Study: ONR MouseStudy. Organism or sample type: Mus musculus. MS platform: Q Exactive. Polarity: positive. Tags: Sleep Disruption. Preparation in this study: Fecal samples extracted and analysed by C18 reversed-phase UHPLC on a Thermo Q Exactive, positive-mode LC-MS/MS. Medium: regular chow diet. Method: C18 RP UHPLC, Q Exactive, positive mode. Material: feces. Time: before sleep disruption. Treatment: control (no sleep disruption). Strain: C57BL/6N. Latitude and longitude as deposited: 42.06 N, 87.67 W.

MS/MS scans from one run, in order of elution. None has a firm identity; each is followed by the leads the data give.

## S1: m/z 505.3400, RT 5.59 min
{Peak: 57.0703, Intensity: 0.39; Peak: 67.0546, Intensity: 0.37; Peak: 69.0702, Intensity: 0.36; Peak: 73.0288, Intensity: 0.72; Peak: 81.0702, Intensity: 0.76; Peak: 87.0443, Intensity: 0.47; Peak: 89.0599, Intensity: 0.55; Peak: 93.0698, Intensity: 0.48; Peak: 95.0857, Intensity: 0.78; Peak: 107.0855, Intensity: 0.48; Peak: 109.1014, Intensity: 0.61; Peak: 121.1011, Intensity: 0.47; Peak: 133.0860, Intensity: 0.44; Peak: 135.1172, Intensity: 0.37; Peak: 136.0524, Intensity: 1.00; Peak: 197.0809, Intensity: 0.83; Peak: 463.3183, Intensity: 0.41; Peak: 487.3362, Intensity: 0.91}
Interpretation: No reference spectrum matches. No formula scored well. Low-mass fragments fit 135.1172 C10H15+, 109.1014 C8H13+, 107.0855 C8H11+, 95.0857 C7H11+, 93.0698 C7H9+, 89.0599 C4H9O2+, 87.0443 C4H7O2+, 81.0702 C6H9+, 73.0288 C3H5O2+, 69.0702 C5H9+, 67.0546 C5H7+, 57.0703 C4H9+.

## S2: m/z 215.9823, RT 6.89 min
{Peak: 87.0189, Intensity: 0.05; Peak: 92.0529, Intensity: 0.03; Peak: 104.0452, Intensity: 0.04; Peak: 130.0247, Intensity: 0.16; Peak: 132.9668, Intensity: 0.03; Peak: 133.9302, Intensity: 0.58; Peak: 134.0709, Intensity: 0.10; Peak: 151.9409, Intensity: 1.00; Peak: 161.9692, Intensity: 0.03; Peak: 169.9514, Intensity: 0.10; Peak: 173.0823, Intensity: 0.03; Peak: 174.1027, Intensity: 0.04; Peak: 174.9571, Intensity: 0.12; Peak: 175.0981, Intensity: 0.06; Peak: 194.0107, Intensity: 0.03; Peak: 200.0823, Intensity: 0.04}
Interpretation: Reads as inorganic or metal-containing ion.

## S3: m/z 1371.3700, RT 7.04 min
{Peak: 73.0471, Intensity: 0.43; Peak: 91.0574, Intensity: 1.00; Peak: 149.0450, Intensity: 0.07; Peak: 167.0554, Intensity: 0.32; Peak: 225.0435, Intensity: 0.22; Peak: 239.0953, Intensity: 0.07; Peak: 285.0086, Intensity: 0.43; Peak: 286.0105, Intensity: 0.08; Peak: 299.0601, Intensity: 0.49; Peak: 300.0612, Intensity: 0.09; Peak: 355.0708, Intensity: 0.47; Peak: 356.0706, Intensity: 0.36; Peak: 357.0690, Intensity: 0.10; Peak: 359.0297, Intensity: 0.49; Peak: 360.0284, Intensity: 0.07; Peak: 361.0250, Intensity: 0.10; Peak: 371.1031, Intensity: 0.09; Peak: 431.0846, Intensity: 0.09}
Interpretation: Reads as siloxane background ion.

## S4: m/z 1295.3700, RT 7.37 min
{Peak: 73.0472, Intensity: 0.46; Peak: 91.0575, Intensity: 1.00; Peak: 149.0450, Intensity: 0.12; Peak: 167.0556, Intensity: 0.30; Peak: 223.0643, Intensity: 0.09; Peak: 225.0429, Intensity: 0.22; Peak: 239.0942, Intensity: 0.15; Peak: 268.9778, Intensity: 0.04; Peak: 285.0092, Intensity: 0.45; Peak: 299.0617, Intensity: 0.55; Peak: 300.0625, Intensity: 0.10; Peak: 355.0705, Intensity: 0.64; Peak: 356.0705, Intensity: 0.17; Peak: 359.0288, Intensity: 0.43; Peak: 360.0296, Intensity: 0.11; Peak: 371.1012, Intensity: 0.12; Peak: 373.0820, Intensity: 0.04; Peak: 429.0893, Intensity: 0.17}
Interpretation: Reads as siloxane background ion.

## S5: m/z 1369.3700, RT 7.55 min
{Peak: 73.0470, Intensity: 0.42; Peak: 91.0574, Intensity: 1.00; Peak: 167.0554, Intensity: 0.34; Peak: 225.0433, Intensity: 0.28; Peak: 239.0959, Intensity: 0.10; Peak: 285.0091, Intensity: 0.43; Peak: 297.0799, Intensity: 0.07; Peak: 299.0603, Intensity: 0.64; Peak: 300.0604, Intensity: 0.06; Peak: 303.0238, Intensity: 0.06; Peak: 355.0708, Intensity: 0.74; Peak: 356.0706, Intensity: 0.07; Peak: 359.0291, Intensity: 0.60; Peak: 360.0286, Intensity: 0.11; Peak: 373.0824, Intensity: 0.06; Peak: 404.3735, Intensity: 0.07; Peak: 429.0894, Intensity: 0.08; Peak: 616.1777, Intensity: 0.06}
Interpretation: Reads as siloxane background ion.

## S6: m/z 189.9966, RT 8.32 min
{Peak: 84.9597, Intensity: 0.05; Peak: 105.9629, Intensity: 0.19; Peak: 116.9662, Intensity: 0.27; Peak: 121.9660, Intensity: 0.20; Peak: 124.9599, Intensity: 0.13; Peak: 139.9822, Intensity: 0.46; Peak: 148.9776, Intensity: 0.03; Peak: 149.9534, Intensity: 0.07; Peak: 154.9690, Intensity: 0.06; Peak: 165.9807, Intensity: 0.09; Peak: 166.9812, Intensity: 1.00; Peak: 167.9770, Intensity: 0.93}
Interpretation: Reads as inorganic or metal-containing ion.
